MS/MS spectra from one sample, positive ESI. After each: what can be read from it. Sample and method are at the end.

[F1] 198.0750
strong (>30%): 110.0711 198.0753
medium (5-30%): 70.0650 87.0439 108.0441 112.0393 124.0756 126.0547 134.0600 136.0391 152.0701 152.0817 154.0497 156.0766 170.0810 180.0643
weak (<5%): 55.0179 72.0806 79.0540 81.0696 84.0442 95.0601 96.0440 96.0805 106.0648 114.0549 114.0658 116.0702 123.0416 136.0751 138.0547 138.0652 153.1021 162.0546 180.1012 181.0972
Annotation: The ion is C9H12NO4+. Retention time: 1.1 min.
Fragment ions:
198.0753: C9H12NO4+ precursor
180.0643: C9H10NO3+ (loss of H2O)
170.0810: C8H12NO3+ (loss of CO)
162.0546: C9H8NO2+ (loss of 2 H2O)
154.0497: C7H8NO3+ (loss of C2H4O)
152.0701: C8H10NO2+ (loss of CH2O2)
138.0547: C7H8NO2+ (loss of C2H4O2)
136.0751: C8H10NO+ (loss of CH2O3)
136.0391: C7H6NO2+ (loss of C2H6O2)
134.0600: C8H8NO+ (loss of CH2O2 + H2O)
126.0547: C6H8NO2+ (loss of C3H4O2)
124.0756: C7H10NO+ (loss of C2H2O3)
116.0702: C5H10NO2+ (loss of C4H2O2)
114.0549: C5H8NO2+ (loss of C4H4O2)
112.0393: C5H6NO2+ (loss of C4H6O2)
108.0441: C6H6NO+ (loss of C3H6O3)
106.0648: C7H8N+ (loss of C2H4O4)
96.0805: C6H10N+
96.0440: C5H6NO+
87.0439: C4H7O2+
84.0442: C4H6NO+
81.0696: C6H9+
79.0540: C6H7+
70.0650: C4H8N+
55.0179: C3H3O+

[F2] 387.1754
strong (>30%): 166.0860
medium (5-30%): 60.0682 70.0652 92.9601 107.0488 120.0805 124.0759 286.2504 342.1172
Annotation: Tentative formulas, best first: C17H27N2O8+ 0.59. Under C17H27N2O8+: peaks explained: 342.1172 C15H20NO8+, 166.0860 C9H12NO2+, 124.0759 C7H10NO+, 120.0805 C8H10N+, 107.0488 C7H7O+, 70.0652 C4H8N+. Retention time: 1.4 min.

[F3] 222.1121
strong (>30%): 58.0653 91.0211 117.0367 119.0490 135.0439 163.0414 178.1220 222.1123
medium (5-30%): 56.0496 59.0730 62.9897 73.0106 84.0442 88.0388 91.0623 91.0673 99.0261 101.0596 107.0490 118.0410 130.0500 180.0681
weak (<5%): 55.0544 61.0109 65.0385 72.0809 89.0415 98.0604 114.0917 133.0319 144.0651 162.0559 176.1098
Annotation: Best ion formula, uncertain: C12H16NO3+. Retention time: 1.4 min.
Fragment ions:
222.1123: C12H16NO3+ precursor
178.1220: C11H16NO+ (loss of CO2)
144.0651: C6H10NO3+ (loss of C6H6)
135.0439: C8H7O2+ (loss of C4H9NO)
130.0500: C5H8NO3+ (loss of C7H8)
119.0490: C8H7O+
114.0917: C6H12NO+
107.0490: C7H7O+
101.0596: C5H9O2+
98.0604: C5H8NO+
88.0388: C3H6NO2+
84.0442: C4H6NO+
72.0809: C4H10N+
65.0385: C5H5+
58.0653: C3H8N+
56.0496: C3H6N+
55.0544: C4H7+

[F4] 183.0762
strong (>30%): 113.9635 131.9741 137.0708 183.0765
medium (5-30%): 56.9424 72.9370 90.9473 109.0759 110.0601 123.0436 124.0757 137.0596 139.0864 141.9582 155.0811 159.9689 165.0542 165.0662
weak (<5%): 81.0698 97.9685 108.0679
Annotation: Best ion formula, uncertain: C8H11N2O3+. The call may need more than this one scan. Much of the strong signal is not assigned to this ion. Retention time: 1.6 min.

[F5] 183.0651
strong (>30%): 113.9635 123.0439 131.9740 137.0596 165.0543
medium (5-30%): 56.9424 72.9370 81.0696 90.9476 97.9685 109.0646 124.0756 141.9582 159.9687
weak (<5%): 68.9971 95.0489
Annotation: Likely formula C9H10O4 ([M+H]+, ion C9H11O4+). Much of the strong signal is not assigned to this ion. Retention time: 2.2 min.

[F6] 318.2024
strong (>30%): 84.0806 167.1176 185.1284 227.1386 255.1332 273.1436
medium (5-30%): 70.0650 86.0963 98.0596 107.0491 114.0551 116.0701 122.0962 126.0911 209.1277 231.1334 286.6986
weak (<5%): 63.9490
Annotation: Best ion formula, uncertain: C14H28N3O5+. This scan alone may not settle the call. Retention time: 2.9 min.
Fragment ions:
273.1436: C12H21N2O5+ (loss of C2H7N)
255.1332: C12H19N2O4+ (loss of C2H9NO)
231.1334: C10H19N2O4+ (loss of C4H9NO)
227.1386: C11H19N2O3+ (loss of C3H9NO2)
209.1277: C11H17N2O2+
185.1284: C9H17N2O2+
167.1176: C9H15N2O+
126.0911: C7H12NO+
122.0962: C8H12N+
116.0701: C5H10NO2+
114.0551: C5H8NO2+
107.0491: C7H7O+
98.0596: C5H8NO+
86.0963: C5H12N+
84.0806: C5H10N+
70.0650: C4H8N+
Chance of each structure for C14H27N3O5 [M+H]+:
Val-Thr-Val, CC(C)C(N)C(=O)NC(C(=O)NC(C(=O)O)C(C)C)C(C)O (0.14)
not listed (0.86)

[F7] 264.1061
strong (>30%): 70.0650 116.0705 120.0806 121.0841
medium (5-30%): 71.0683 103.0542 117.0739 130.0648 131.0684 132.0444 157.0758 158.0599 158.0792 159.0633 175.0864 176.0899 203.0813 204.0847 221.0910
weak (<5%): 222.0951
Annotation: By mass alone: 130.0648 C9H8N+, 120.0806 C8H10N+, 116.0705 C5H10NO2+, 103.0542 C8H7+, 70.0650 C4H8N+. Possible markers: 130.0648 (indole methylene), 120.0806 (phenylalanine immonium), 70.0650 (proline immonium). Retention time: 3.6 min.

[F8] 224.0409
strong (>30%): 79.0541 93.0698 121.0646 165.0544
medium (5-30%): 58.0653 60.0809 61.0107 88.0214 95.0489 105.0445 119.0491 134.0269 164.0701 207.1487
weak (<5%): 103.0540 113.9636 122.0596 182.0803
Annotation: Likely formula C7H13NO3S2 ([M+H]+, ion C7H14NO3S2+). Class: Carboxylic acids and derivatives. This scan alone may not settle the call. Retention time: 3.7 min.
Fragment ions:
134.0269: C4H8NO2S+ (loss of C3H6OS)
122.0596: C7H8NO+
113.9636: C3NO2S+
95.0489: C6H7O+
93.0698: C7H9+
88.0214: C3H6NS+
79.0541: C6H7+
61.0107: C2H5S+
60.0809: C3H10N+
58.0653: C3H8N+
Chance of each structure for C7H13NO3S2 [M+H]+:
2-acetamido-3-(methylsulfanylmethylsulfanyl)propanoic acid, CSCSCC(NC(C)=O)C(=O)O (0.33)
2-acetamido-4-(methyldisulfanyl)butanoic acid, CSSCCC(NC(C)=O)C(=O)O (0.04)
not listed (0.63)

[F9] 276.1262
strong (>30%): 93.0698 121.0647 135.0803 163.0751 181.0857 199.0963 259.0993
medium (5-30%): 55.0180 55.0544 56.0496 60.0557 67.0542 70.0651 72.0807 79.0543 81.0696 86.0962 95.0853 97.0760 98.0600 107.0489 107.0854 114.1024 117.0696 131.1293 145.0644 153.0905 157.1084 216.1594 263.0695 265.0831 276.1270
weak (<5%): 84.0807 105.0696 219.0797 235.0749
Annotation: Likely formula C12H18O4S ([M+NH4]+, ion C12H22NO4S+). Retention time: 3.7 min.
Fragment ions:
276.1270: C12H22NO4S+ precursor
259.0993: C12H19O4S+ (loss of NH3)
216.1594: C11H22NO3+ (loss of COS)
199.0963: C10H15O4+ (loss of C2H7NS)
181.0857: C10H13O3+ (loss of C2H9NOS)
163.0751: C10H11O2+
153.0905: C9H13O2+
145.0644: C10H9O+
135.0803: C9H11O+
121.0647: C8H9O+
117.0696: C9H9+
107.0854: C8H11+
107.0489: C7H7O+
105.0696: C8H9+
95.0853: C7H11+
93.0698: C7H9+
81.0696: C6H9+
79.0543: C6H7+
67.0542: C5H7+
55.0544: C4H7+
55.0180: C3H3O+

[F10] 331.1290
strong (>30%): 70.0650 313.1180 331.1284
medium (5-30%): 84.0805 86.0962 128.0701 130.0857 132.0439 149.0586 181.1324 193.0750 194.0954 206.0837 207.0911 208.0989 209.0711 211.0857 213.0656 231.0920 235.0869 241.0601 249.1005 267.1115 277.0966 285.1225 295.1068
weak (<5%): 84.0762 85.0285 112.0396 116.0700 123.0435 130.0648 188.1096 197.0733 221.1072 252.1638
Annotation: Best ion formula, uncertain: C12H24N2NaO5S+. This ion alone may not settle the call. Retention time: 3.7 min.
Fragment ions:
331.1284: C12H24N2NaO5S+ precursor
313.1180: C12H22N2NaO4S+ (loss of H2O)
221.1072: C10H18N2NaS+
213.0656: C7H14N2NaO2S+
209.0711: C8H14N2NaOS+
208.0989: C8H18NO3S+
206.0837: C8H16NO3S+
197.0733: C9H13N2OS+
188.1096: C9H18NOS+
181.1324: C10H17N2O+
149.0586: C9H9O2+
132.0439: C8H6NO+
130.0857: C6H12NO2+
130.0648: C9H8N+
128.0701: C6H10NO2+
123.0435: C7H7O2+
116.0700: C5H10NO2+
112.0396: C5H6NO2+
86.0962: C5H12N+
85.0285: C4H5O2+
84.0805: C5H10N+
70.0650: C4H8N+

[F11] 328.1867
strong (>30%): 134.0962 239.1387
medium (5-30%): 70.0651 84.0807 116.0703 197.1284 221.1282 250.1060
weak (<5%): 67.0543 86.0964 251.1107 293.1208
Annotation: Best ion formula, uncertain: C15H26N3O5+. This scan alone may not settle the call. Retention time: 4.3 min.
Fragment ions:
250.1060: C13H16NO4+ (loss of C2H10N2O)
239.1387: C12H19N2O3+ (loss of C3H7NO2)
221.1282: C12H17N2O2+
197.1284: C10H17N2O2+
134.0962: C9H12N+
116.0703: C5H10NO2+
86.0964: C5H12N+
84.0807: C5H10N+
70.0651: C4H8N+
67.0543: C5H7+

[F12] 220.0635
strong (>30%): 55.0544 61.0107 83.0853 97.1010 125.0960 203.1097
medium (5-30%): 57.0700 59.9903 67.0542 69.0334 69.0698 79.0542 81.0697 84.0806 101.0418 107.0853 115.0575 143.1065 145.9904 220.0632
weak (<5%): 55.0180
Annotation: Likely formula C8H13NO4S ([M+H]+, ion C8H14NO4S+). This scan alone may not settle the call. Retention time: 4.5 min.
Fragment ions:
220.0632: C8H14NO4S+ precursor
145.9904: C4H4NO3S+ (loss of C4H10O)
125.0960: C8H13O+ (loss of HNO3S)
115.0575: C6H11S+
107.0853: C8H11+
101.0418: C5H9S+
97.1010: C7H13+
84.0806: C5H10N+
83.0853: C6H11+
81.0697: C6H9+
79.0542: C6H7+
69.0698: C5H9+
69.0334: C4H5O+
67.0542: C5H7+
61.0107: C2H5S+
59.9903: CH2NS+
57.0700: C4H9+
55.0544: C4H7+
55.0180: C3H3O+

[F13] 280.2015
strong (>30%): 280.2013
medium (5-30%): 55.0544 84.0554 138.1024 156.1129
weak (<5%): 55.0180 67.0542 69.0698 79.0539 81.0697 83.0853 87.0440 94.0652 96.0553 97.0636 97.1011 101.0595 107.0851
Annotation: Tentative formulas, best first: C15H26N3O2+ 0.70. Under C15H26N3O2+: assigned ions: 156.1129 C7H14N3O+, 138.1024 C7H12N3+, 107.0851 C8H11+, 101.0595 C5H9O2+, 97.1011 C7H13+, 96.0553 C4H6N3+, 94.0652 C6H8N+, 87.0440 C4H7O2+, 84.0554 C3H6N3+, 83.0853 C6H11+, 81.0697 C6H9+, 79.0539 C6H7+, 69.0698 C5H9+, 67.0542 C5H7+, 55.0544 C4H7+, 55.0180 C3H3O+. Retention time: 4.9 min.

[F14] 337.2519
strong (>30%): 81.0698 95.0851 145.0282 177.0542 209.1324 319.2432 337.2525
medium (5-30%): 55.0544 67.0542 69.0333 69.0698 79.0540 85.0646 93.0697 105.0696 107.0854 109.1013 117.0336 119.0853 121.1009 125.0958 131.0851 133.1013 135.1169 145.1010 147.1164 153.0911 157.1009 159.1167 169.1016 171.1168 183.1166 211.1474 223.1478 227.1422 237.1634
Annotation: Best ion formula, uncertain: C24H33O+. This scan alone may not settle the call. Retention time: 5.5 min.
Fragment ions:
337.2525: C24H33O+ precursor
237.1634: C18H21+
227.1422: C16H19O+
223.1478: C17H19+
211.1474: C16H19+
209.1324: C16H17+
183.1166: C14H15+
171.1168: C13H15+
169.1016: C13H13+
159.1167: C12H15+
157.1009: C12H13+
147.1164: C11H15+
145.1010: C11H13+
135.1169: C10H15+
133.1013: C10H13+
131.0851: C10H11+
125.0958: C8H13O+
121.1009: C9H13+
119.0853: C9H11+
117.0336: C8H5O+
109.1013: C8H13+
107.0854: C8H11+
105.0696: C8H9+
95.0851: C7H11+
93.0697: C7H9+
85.0646: C5H9O+
81.0698: C6H9+
79.0540: C6H7+
69.0698: C5H9+
69.0333: C4H5O+
67.0542: C5H7+
55.0544: C4H7+

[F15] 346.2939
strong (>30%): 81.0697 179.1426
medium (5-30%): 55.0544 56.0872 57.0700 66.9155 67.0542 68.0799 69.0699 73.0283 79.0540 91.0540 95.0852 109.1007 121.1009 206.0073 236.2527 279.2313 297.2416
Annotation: Best ion formula, uncertain: C19H40NO4+. This scan alone may not settle the call. Retention time: 6.3 min.
Fragment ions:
297.2416: C18H33O3+ (loss of CH7NO)
279.2313: C18H31O2+ (loss of CH9NO2)
179.1426: C12H19O+
121.1009: C9H13+
109.1007: C8H13+
95.0852: C7H11+
91.0540: C7H7+
81.0697: C6H9+
79.0540: C6H7+
73.0283: C3H5O2+
69.0699: C5H9+
67.0542: C5H7+
57.0700: C4H9+
55.0544: C4H7+

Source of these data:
Organism or sample type: Mus musculus
MS platform: Q Exactive
Sample: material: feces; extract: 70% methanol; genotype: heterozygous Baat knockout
Title: BAAT knockout mouse metabolome
